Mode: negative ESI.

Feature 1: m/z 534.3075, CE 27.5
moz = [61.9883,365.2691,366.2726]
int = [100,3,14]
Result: Ion formula probably C29H44NO8-.

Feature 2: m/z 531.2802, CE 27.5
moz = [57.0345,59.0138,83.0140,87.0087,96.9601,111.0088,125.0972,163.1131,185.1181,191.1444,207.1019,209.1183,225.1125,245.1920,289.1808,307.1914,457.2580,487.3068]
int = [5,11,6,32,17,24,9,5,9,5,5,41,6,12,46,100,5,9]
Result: Low-mass fragments fit 125.0972 C8H13O-, 111.0088 C5H3O3-, 87.0087 C3H3O3-, 83.0140 C4H3O2-, 59.0138 C2H3O2-. No formula scored well. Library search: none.

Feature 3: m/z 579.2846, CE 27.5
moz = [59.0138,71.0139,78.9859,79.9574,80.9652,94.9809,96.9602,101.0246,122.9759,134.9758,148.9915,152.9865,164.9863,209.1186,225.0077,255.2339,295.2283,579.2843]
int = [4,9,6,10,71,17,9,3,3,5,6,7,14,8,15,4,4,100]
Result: Probably SQMG 18:2, C27H48O11S, as [M-H]-.
Peak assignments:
- 579.2843 = C27H47O11S- (precursor)
- 295.2283 = C18H31O3-
- 255.2339 = C16H31O2-
- 225.0077 = C6H9O7S-
- 209.1186 = C12H17O3-
- 164.9863 = C4H5O5S-
- 152.9865 = C3H5O5S-
- 148.9915 = C4H5O4S-
- 134.9758 = C3H3O4S-
- 122.9759 = C2H3O4S-
- 101.0246 = C4H5O3-
- 96.9602 = HO4S-
- 94.9809 = CH3O3S-
- 80.9652 = HO3S-
- 78.9859 = CH3O2S-
- 71.0139 = C3H3O2-
- 59.0138 = C2H3O2-

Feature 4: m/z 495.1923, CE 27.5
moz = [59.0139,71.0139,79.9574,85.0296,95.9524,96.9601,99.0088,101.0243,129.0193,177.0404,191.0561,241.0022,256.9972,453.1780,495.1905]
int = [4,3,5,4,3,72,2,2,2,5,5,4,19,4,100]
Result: Low-mass fragments fit 85.0296 C4H5O2-. Formula candidates: C22H31N4O7S- 0.24. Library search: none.

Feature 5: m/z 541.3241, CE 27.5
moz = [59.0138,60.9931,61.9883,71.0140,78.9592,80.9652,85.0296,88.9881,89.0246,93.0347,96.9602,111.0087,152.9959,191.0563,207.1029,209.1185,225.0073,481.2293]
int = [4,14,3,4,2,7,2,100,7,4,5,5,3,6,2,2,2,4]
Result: Low-mass fragments fit 111.0087 C5H3O3-, 89.0246 C3H5O3-. Formula candidates: C26H45N4O8- 0.25. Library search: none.

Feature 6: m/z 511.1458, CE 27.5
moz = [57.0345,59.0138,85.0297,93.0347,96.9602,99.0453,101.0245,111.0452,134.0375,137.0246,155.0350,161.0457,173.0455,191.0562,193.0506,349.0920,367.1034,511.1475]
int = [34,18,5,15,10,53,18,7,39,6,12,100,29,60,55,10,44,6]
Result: Tentatively COc1cc(C=CC(=O)OC2CC(O)(C(=O)O)CC(O)C2OC(=O)CC(C)(O)CC(=O)O)ccc1O or a related isomer (C23H28O13, [M-H]-).
Peak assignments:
- 511.1475 = C23H27O13- (precursor)
- 367.1034 = C17H19O9-
- 193.0506 = C10H9O4-
- 191.0562 = C7H11O6-
- 173.0455 = C7H9O5-
- 161.0457 = C6H9O5-
- 155.0350 = C7H7O4-
- 137.0246 = C7H5O3-
- 134.0375 = C8H6O2-•
- 111.0452 = C6H7O2-
- 101.0245 = C4H5O3-
- 99.0453 = C5H7O2-
- 93.0347 = C6H5O-
- 85.0297 = C4H5O2-
- 59.0138 = C2H3O2-
- 57.0345 = C3H5O-

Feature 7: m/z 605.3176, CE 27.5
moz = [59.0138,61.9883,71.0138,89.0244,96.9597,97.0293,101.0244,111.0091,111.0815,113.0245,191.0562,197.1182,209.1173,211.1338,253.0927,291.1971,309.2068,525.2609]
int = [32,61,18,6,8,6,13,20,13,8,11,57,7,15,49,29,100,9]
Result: Ion formula C29H49O13-; adduct and structure open.
Peak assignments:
- 291.1971 = C18H27O3-
- 253.0927 = C9H17O8-
- 211.1338 = C12H19O3-
- 197.1182 = C11H17O3-
- 191.0562 = C7H11O6-
- 113.0245 = C5H5O3-
- 111.0815 = C7H11O-
- 111.0091 = C5H3O3-
- 101.0244 = C4H5O3-
- 97.0293 = C5H5O2-
- 89.0244 = C3H5O3-
- 71.0138 = C3H3O2-
- 59.0138 = C2H3O2-

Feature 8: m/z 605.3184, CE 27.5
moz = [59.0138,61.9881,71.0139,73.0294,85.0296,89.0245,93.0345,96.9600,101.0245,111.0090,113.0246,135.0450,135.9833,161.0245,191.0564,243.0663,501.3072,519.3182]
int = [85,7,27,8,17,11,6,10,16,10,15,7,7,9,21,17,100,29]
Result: C29H49O13-; most likely C29H50O13 as [M-H]-. No structure assigned.
Peak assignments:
- 519.3182 = C26H47O10- (loss of C3H2O3)
- 501.3072 = C26H45O9-
- 243.0663 = C14H11O4-
- 191.0564 = C7H11O6-
- 161.0245 = C9H5O3-
- 135.0450 = C8H7O2-
- 113.0246 = C5H5O3-
- 111.0090 = C5H3O3-
- 101.0245 = C4H5O3-
- 93.0345 = C6H5O-
- 89.0245 = C3H5O3-
- 85.0296 = C4H5O2-
- 73.0294 = C3H5O2-
- 71.0139 = C3H3O2-
- 59.0138 = C2H3O2-

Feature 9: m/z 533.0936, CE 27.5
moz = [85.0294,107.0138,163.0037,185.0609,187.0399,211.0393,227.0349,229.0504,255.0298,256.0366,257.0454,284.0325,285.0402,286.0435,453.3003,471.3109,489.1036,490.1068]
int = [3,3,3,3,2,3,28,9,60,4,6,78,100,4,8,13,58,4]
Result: Tentatively UNII-Y21Y84KXUM, O=C(O)CC(=O)OCC1OC(Oc2c(-c3ccc(O)cc3)oc3cc(O)cc(O)c3c2=O)C(O)C(O)C1O or a related isomer (C24H22O14, [M-H]-).
Structure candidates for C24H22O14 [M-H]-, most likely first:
- UNII-Y21Y84KXUM, O=C(O)CC(=O)OCC1OC(Oc2c(-c3ccc(O)cc3)oc3cc(O)cc(O)c3c2=O)C(O)C(O)C1O: 35%
- O=C(O)CC(=O)OC1C(CO)OC(Oc2c(-c3ccc(O)cc3)oc3cc(O)cc(O)c3c2=O)C(O)C1O: 8%
- O=C(O)CC(=O)OC1C(O)C(CO)OC(Oc2c(-c3ccc(O)cc3)oc3cc(O)cc(O)c3c2=O)C1O: 7%
- none of these: 50%
Peak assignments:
- 489.1036 = C23H21O12- (loss of CO2)
- 285.0402 = C15H9O6-
- 284.0325 = C15H8O6-•
- 257.0454 = C14H9O5-
- 229.0504 = C13H9O4-
- 227.0349 = C13H7O4-

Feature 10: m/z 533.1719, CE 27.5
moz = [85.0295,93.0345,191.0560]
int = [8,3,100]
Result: Ion formula probably C19H33O17-.
Peak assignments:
- 191.0560 = C7H11O6-
- 85.0295 = C4H5O2-

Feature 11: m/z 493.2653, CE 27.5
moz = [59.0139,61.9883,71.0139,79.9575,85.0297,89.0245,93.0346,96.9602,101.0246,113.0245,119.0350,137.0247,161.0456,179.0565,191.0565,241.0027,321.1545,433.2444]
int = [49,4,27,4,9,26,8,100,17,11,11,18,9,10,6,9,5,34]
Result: C23H41O11-; most likely C21H38O9 as [M+CH3COO]-. No structure assigned.
Peak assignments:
- 433.2444 = C21H37O9- (loss of C2H4O2)
- 191.0565 = C7H11O6-
- 179.0565 = C6H11O6-
- 161.0456 = C6H9O5-
- 137.0247 = C7H5O3-
- 119.0350 = C4H7O4-
- 113.0245 = C5H5O3-
- 101.0246 = C4H5O3-
- 93.0346 = C6H5O-
- 89.0245 = C3H5O3-
- 85.0297 = C4H5O2-
- 71.0139 = C3H3O2-
- 59.0139 = C2H3O2-

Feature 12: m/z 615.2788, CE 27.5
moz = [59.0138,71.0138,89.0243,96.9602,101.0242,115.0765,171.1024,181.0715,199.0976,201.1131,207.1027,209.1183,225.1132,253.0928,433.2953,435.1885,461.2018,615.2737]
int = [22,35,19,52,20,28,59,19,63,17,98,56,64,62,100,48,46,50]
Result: Low-mass fragments fit 115.0765 C6H11O2-, 101.0242 C4H5O3-, 89.0243 C3H5O3-, 71.0138 C3H3O2-, 59.0138 C2H3O2-. No formula scored well. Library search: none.

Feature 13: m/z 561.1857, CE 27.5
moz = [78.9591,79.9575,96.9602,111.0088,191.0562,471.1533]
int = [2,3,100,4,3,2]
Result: Formula candidates: C21H37O15S- 0.10. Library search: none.

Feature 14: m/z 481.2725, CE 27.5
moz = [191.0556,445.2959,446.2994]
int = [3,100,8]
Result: Ion formula probably C27H42ClO5-.
Peak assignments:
- 445.2959 = C27H41O5- (loss of HCl)

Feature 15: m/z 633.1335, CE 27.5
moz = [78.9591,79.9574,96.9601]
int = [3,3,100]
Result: Likely inorganic or metal-containing ion.

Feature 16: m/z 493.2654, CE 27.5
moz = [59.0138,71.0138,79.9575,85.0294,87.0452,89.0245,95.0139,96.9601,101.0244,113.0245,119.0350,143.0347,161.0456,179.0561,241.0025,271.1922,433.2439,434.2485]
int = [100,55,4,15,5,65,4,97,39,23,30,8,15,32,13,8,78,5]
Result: C23H41O11-; most likely C21H38O9 as [M+CH3COO]-. No structure assigned.
Peak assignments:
- 271.1922 = C15H27O4-
- 179.0561 = C6H11O6-
- 161.0456 = C6H9O5-
- 143.0347 = C6H7O4-
- 119.0350 = C4H7O4-
- 113.0245 = C5H5O3-
- 101.0244 = C4H5O3-
- 95.0139 = C5H3O2-
- 89.0245 = C3H5O3-
- 87.0452 = C4H7O2-
- 85.0294 = C4H5O2-
- 71.0138 = C3H3O2-
- 59.0138 = C2H3O2-

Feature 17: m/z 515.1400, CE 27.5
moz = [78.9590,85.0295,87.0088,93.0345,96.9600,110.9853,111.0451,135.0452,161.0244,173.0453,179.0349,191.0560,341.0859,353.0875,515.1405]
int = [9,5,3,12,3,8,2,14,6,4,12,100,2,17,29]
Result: Tentatively O=C(C=Cc1ccc(OC2OC(CO)C(O)C(O)C2O)c(O)c1)OC1CC(O)(C(=O)O)CC(O)C1O or a related isomer (C22H28O14, [M-H]-).
Structure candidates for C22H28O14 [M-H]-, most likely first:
- O=C(C=Cc1ccc(OC2OC(CO)C(O)C(O)C2O)c(O)c1)OC1CC(O)(C(=O)O)CC(O)C1O: 34%
- 4-O-(4-O-glucopyranosylcaffeoyl)quinic acid, O=C(C=Cc1ccc(OC2OC(CO)C(O)C(O)C2O)c(O)c1)OC1C(O)CC(O)(C(=O)O)CC1O: 4%
- none of these: 62%
Peak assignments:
- 515.1405 = C22H27O14- (precursor)
- 191.0560 = C7H11O6-
- 179.0349 = C9H7O4-
- 173.0453 = C7H9O5-
- 161.0244 = C9H5O3-
- 135.0452 = C8H7O2-
- 93.0345 = C6H5O-
- 85.0295 = C4H5O2-

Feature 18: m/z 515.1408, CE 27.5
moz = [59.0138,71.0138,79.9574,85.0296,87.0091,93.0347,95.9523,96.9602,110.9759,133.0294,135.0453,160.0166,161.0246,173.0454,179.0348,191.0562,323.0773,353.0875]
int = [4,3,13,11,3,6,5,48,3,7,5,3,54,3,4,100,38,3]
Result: Low-mass fragments fit 93.0347 C6H5O-, 85.0296 C4H5O2-. No formula scored well. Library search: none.

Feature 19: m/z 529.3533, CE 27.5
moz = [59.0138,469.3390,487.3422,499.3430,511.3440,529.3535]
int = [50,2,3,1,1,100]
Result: Ion formula probably C32H49O6-.
Peak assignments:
- 529.3535 = C32H49O6- (precursor)
- 59.0138 = C2H3O2-

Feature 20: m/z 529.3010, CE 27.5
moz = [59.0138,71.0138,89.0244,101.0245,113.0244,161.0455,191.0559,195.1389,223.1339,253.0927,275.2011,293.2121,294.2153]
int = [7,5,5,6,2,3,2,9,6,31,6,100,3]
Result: A weak lead: MGMG 18:3;O, C27H46O10, [M-H]-.
Peak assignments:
- 293.2121 = C18H29O3-
- 253.0927 = C9H17O8-
- 223.1339 = C13H19O3-
- 195.1389 = C12H19O2-
- 101.0245 = C4H5O3-
- 89.0244 = C3H5O3-
- 71.0138 = C3H3O2-
- 59.0138 = C2H3O2-

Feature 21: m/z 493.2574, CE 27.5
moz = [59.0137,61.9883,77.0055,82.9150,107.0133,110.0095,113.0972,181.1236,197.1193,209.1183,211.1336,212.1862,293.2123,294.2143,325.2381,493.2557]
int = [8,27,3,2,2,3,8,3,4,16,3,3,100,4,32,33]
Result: Low-mass fragments fit 113.0972 C7H13O-, 59.0137 C2H3O2-. No formula scored well. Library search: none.

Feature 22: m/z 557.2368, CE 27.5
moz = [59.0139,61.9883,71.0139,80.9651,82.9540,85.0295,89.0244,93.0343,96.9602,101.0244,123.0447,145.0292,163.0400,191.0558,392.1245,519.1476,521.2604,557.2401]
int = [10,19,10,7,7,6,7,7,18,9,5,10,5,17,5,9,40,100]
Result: Mass differences fit HCl to 521.2604. Low-mass fragments fit 101.0244 C4H5O3-, 93.0343 C6H5O-, 89.0244 C3H5O3-, 85.0295 C4H5O2-, 71.0139 C3H3O2-, 59.0139 C2H3O2-. No formula scored well. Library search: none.

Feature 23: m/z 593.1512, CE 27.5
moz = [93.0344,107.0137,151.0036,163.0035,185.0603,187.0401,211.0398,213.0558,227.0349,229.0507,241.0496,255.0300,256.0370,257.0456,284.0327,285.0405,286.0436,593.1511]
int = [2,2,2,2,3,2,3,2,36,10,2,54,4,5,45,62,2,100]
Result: Tentatively kaempferol-3-O-rutinoside, CC1OC(OCC2OC(Oc3c(-c4ccc(O)cc4)oc4cc(O)cc(O)c4c3=O)C(O)C(O)C2O)C(O)C(O)C1O or a related isomer (C27H30O15, [M-H]-). Class: Flavonoids.
Structure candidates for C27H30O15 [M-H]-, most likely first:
- kaempferol-3-O-rutinoside, CC1OC(OCC2OC(Oc3c(-c4ccc(O)cc4)oc4cc(O)cc(O)c4c3=O)C(O)C(O)C2O)C(O)C(O)C1O: 67%
- Kaempferol-3-O-glucoside-3''-rhamnoside, CC1OC(OC2C(O)C(CO)OC(Oc3c(-c4ccc(O)cc4)oc4cc(O)cc(O)c4c3=O)C2O)C(O)C(O)C1O: 3%
- Kaempferol-7-O-neohesperidoside, CC1OC(OC2C(Oc3c(-c4ccc(O)cc4)oc4cc(O)cc(O)c4c3=O)OC(CO)C(O)C2O)C(O)C(O)C1O: 3%
- none of these: 27%
Peak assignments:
- 593.1511 = C27H29O15- (precursor)
- 285.0405 = C15H9O6-
- 284.0327 = C15H8O6-•
- 257.0456 = C14H9O5-
- 229.0507 = C13H9O4-
- 227.0349 = C13H7O4-
- 211.0398 = C13H7O3-
- 185.0603 = C12H9O2-

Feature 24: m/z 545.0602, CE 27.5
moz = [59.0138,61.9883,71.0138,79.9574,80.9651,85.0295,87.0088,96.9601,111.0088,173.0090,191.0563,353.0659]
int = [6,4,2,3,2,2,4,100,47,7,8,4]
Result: Low-mass fragments fit 111.0088 C5H3O3-, 59.0138 C2H3O2-. No formula scored well. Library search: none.

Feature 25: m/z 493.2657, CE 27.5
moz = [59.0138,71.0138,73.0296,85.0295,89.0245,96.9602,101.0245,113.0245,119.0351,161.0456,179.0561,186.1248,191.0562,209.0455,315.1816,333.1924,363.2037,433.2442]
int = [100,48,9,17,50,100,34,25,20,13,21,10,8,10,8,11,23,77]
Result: C23H41O11-; most likely C21H38O9 as [M+CH3COO]-. No structure assigned.
Peak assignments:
- 433.2442 = C21H37O9- (loss of C2H4O2)
- 363.2037 = C17H31O8-
- 333.1924 = C16H29O7-
- 315.1816 = C16H27O6-
- 209.0455 = C10H9O5-
- 191.0562 = C7H11O6-
- 179.0561 = C6H11O6-
- 161.0456 = C6H9O5-
- 119.0351 = C4H7O4-
- 113.0245 = C5H5O3-
- 101.0245 = C4H5O3-
- 89.0245 = C3H5O3-
- 85.0295 = C4H5O2-
- 73.0296 = C3H5O2-
- 71.0138 = C3H3O2-
- 59.0138 = C2H3O2-

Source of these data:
Source given for the study: Gardenia jasminoides
Instrument: Q Exactive
Title: Reference metabolome of Gardenia jasminoides, several tissues, redundant spectra removed
